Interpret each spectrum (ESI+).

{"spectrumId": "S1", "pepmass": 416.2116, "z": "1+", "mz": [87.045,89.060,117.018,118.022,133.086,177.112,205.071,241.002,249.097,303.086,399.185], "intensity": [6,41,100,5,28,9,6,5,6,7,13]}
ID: C16H34NO11+; most likely C16H30O11 as [M+NH4]+. No structure assigned. It comes off at 1.7 min.
Peaks: 399.185 = C16H31O11+ loss of NH3; 205.071 = C8H13O6+; 177.112 = C8H17O4+; 117.018 = C4H5O4+; 89.060 = C4H9O2+; 87.045 = C4H7O2+
Chance of each structure for C16H30O11 [M+NH4]+: 0.19 O=C(O)C(=O)OCCOCCOCCOCCOCCOCCOCCO (in silico); 0.81 none of these

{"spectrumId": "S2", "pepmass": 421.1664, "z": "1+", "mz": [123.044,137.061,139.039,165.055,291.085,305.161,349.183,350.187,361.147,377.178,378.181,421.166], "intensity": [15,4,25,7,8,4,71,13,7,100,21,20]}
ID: C16H30NaO11+; most likely C16H30O11 as [M+Na]+. No structure assigned. It comes off at 1.7 min.
Peaks: 421.166 = C16H30NaO11+ precursor; 377.178 = C15H30NaO9+ loss of CO2; 361.147 = C14H26NaO9+ loss of C2H4O2; 349.183 = C14H30NaO8+ loss of C2O3; 165.055 = C9H9O3+; 139.039 = C7H7O3+; 123.044 = C7H7O2+

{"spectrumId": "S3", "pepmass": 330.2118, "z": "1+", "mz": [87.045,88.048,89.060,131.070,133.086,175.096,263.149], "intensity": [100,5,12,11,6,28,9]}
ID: Best ion formula, uncertain: C13H32NO8+. This ion alone may not settle the call. It comes off at 1.7 min.
Peaks: 263.149 = C12H23O6+ loss of CH9NO2; 175.096 = C8H15O4+ loss of C5H17NO4; 131.070 = C6H11O3+ loss of C7H21NO5; 89.060 = C4H9O2+; 87.045 = C4H7O2+

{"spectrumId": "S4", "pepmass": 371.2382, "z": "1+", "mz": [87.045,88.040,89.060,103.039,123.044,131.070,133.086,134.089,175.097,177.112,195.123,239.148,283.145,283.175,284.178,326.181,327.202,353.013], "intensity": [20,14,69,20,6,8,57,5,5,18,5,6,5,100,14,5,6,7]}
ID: C15H35N2O8+; most likely C15H31NO8 as [M+NH4]+. No structure assigned. It comes off at 1.8 min.
Peaks: 327.202 = C14H31O8+ loss of CH4N2; 326.181 = C13H28NO8+ loss of C2H7N; 283.175 = C12H27O7+ loss of C3H8N2O; 239.148 = C10H23O6+ loss of C5H12N2O2; 195.123 = C8H19O5+ loss of C7H16N2O3; 177.112 = C8H17O4+ loss of C7H18N2O4; 175.097 = C8H15O4+ loss of C7H20N2O4; 131.070 = C6H11O3+; 123.044 = C7H7O2+; 103.039 = C4H7O3+; 89.060 = C4H9O2+; 88.040 = C3H6NO2+; 87.045 = C4H7O2+
Chance of each structure for C15H31NO8 [M+NH4]+: 0.07 CC(N)C(=O)OCCOCCOCCOCCOCCOCCO (in silico); 0.06 CCNC(=O)OCCOCCOCCOCCOCCOCCO (in silico); 0.87 none of these

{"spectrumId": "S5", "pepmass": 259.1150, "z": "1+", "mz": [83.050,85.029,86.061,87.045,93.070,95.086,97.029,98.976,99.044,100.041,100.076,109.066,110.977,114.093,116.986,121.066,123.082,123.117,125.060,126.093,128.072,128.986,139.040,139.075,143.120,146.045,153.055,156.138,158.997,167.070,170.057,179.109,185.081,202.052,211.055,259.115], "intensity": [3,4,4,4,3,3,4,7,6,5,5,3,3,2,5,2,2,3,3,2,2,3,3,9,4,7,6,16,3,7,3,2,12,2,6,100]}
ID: By mass alone: 95.086 C7H11+, 93.070 C7H9+, 87.045 C4H7O2+, 83.050 C5H7O+. Formula: undetermined. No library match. It comes off at 1.8 min.

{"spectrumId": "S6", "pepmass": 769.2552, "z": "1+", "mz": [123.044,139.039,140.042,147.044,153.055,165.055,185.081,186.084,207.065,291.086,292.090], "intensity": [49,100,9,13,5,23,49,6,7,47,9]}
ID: Best ion formula, uncertain: C35H45O19+. It comes off at 1.8 min.
Peaks: 291.086 = C15H15O6+; 207.065 = C11H11O4+; 185.081 = C9H13O4+; 165.055 = C9H9O3+; 153.055 = C8H9O3+; 147.044 = C9H7O2+; 139.039 = C7H7O3+; 123.044 = C7H7O2+

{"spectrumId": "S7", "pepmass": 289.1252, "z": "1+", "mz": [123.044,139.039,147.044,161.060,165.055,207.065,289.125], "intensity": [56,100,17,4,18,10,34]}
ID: C11H22NaO7+; most likely C11H22O7 as [M+Na]+. No structure assigned. This ion alone may not settle the call. It comes off at 1.8 min.
Peaks: 289.125 = C11H22NaO7+ precursor; 165.055 = C9H9O3+ loss of C2H13NaO4; 161.060 = C10H9O2+ loss of CH13NaO5; 147.044 = C9H7O2+ loss of C2H15NaO5; 139.039 = C7H7O3+ loss of C4H15NaO4; 123.044 = C7H7O2+ loss of C4H15NaO5

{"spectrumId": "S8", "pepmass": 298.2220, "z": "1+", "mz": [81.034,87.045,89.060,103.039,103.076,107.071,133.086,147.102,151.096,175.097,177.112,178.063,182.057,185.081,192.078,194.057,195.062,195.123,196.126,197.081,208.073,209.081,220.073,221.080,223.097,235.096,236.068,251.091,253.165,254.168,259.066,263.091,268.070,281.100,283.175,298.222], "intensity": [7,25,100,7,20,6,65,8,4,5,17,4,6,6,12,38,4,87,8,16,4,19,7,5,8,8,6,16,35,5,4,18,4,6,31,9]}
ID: C13H32NO6+; most likely C13H28O6 as [M+NH4]+. No structure assigned. It comes off at 1.8 min.
Peaks: 298.222 = C13H32NO6+ precursor; 253.165 = C11H25O6+ loss of C2H7N; 195.123 = C8H19O5+ loss of C5H13NO; 151.096 = C6H15O4+ loss of C7H17NO2; 147.102 = C7H15O3+ loss of C6H17NO3; 107.071 = C4H11O3+ loss of C9H21NO3; 103.076 = C5H11O2+ loss of C8H21NO4; 103.039 = C4H7O3+ loss of C9H25NO3; 89.060 = C4H9O2+; 87.045 = C4H7O2+; 81.034 = C5H5O+

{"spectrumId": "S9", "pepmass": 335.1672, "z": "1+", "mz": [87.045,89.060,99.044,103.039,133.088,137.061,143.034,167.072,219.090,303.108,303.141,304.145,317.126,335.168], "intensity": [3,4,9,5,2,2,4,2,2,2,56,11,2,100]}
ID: Best ion formula, uncertain: C13H28NaO8+. This ion alone may not settle the call. It comes off at 1.8 min.
Peaks: 335.168 = C13H28NaO8+ precursor; 303.141 = C12H24NaO7+ loss of CH4O; 143.034 = C6H7O4+ loss of C7H21NaO4; 103.039 = C4H7O3+; 99.044 = C5H7O2+; 89.060 = C4H9O2+; 87.045 = C4H7O2+

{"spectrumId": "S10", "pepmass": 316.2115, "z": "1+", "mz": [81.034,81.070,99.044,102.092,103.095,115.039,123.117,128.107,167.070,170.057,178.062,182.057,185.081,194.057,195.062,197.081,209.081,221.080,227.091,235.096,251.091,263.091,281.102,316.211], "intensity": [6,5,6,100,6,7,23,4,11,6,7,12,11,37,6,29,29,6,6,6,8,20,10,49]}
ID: C16H30NO5+; most likely C16H29NO5 as [M+H]+. No structure assigned. This scan alone may not settle the call. It comes off at 1.8 min.
Peaks: 316.211 = C16H30NO5+ precursor; 185.081 = C9H13O4+ loss of C7H17NO; 167.070 = C9H11O3+ loss of C7H19NO2; 128.107 = C7H14NO+ loss of C9H16O4; 123.117 = C9H15+ loss of C7H15NO5; 115.039 = C5H7O3+; 102.092 = C5H12NO+; 99.044 = C5H7O2+; 81.070 = C6H9+; 81.034 = C5H5O+
Chance of each structure for C16H29NO5 [M+H]+: 0.14 COC(=O)CCC(=O)OCCN1C(C)(C)CC(O)CC1(C)C; 0.86 none of these

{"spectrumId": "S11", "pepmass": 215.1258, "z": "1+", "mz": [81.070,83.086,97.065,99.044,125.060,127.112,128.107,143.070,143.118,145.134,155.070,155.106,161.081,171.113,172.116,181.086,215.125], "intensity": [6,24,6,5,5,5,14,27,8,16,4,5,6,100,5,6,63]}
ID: Best ion formula, uncertain: C7H15N6O2+. Possibly formed in the source. It comes off at 1.8 min.

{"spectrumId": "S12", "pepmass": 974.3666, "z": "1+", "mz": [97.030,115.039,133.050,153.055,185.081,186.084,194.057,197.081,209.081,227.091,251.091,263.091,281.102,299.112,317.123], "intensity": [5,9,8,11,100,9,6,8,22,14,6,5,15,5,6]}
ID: Best ion formula, uncertain: C40H64NO26+. It comes off at 1.9 min.
Peaks: 317.123 = C14H21O8+; 299.112 = C14H19O7+; 281.102 = C14H17O6+; 263.091 = C14H15O5+; 251.091 = C13H15O5+; 227.091 = C11H15O5+; 209.081 = C11H13O4+; 197.081 = C10H13O4+; 185.081 = C9H13O4+; 153.055 = C8H9O3+; 133.050 = C5H9O4+; 115.039 = C5H7O3+

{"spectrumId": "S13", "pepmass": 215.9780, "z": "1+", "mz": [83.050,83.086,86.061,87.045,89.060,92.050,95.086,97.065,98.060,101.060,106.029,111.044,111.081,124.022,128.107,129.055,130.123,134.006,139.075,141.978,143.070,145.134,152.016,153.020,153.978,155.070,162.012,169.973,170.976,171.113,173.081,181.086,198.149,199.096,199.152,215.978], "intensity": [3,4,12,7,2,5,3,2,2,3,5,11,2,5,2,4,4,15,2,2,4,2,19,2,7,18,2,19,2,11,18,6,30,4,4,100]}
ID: Composition C7H6NO3S2+; not identified further. It comes off at 1.9 min.

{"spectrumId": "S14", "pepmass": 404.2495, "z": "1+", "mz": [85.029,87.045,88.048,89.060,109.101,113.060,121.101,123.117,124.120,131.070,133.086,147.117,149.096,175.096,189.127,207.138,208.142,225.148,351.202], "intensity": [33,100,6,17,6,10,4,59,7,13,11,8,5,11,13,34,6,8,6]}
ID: Best ion formula, uncertain: C16H38NO10+. This ion alone may not settle the call. It comes off at 1.9 min.
Peaks: 351.202 = C16H31O8+ loss of 2 H2O + NH3; 225.148 = C13H21O3+ loss of C3H17NO7; 207.138 = C13H19O2+ loss of C3H19NO8; 189.127 = C13H17O+; 175.096 = C8H15O4+; 149.096 = C10H13O+; 147.117 = C11H15+; 131.070 = C6H11O3+; 123.117 = C9H15+; 121.101 = C9H13+; 113.060 = C6H9O2+; 109.101 = C8H13+; 89.060 = C4H9O2+; 87.045 = C4H7O2+; 85.029 = C4H5O2+

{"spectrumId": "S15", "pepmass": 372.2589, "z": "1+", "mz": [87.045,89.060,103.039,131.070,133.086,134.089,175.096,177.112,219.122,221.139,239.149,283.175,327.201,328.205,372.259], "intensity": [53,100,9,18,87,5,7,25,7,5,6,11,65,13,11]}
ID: C16H38NO8+; most likely C16H34O8 as [M+NH4]+. No structure assigned. It comes off at 1.9 min.
Peaks: 372.259 = C16H38NO8+ precursor; 327.201 = C14H31O8+ loss of C2H7N; 283.175 = C12H27O7+ loss of C4H11NO; 239.149 = C10H23O6+ loss of C6H15NO2; 177.112 = C8H17O4+ loss of C8H21NO4; 175.096 = C8H15O4+ loss of C8H23NO4; 131.070 = C6H11O3+; 103.039 = C4H7O3+; 89.060 = C4H9O2+; 87.045 = C4H7O2+
Chance of each structure for C16H34O8 [M+NH4]+: 0.30 CCOCCOCCOCCOCCOCCOCCOCCO; 0.05 CCC(O)COCCOCCOCCOCCOCCOCCO; 0.65 none of these

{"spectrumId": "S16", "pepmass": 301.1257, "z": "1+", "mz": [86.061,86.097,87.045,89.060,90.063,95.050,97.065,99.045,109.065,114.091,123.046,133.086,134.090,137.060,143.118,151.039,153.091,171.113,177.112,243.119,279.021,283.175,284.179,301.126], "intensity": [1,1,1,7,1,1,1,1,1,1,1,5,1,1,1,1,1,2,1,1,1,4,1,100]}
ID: [M+Na]+ of C12H22O7; best candidate, uncertain: 1,4,7,10,13,16-hexaoxacyclooctadecan-2-one, O=C1COCCOCCOCCOCCOCCO1. This ion alone may not settle the call. It comes off at 1.9 min.
Peaks: 301.126 = C12H22NaO7+ precursor; 177.112 = C8H17O4+ loss of C4H5NaO3; 153.091 = C9H13O2+ loss of C3H9NaO5; 151.039 = C8H7O3+ loss of C4H15NaO4; 137.060 = C8H9O2+ loss of C4H13NaO5; 109.065 = C7H9O+ loss of C5H13NaO6; 99.045 = C5H7O2+; 97.065 = C6H9O+; 95.050 = C6H7O+; 89.060 = C4H9O2+

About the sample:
Listed for the study as a whole: Homo sapiens, environmental samples
Instrument: Orbitrap (Q-Exactive)
Preparation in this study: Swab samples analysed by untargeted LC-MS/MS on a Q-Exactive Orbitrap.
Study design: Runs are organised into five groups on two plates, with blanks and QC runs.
Material: swab
Repository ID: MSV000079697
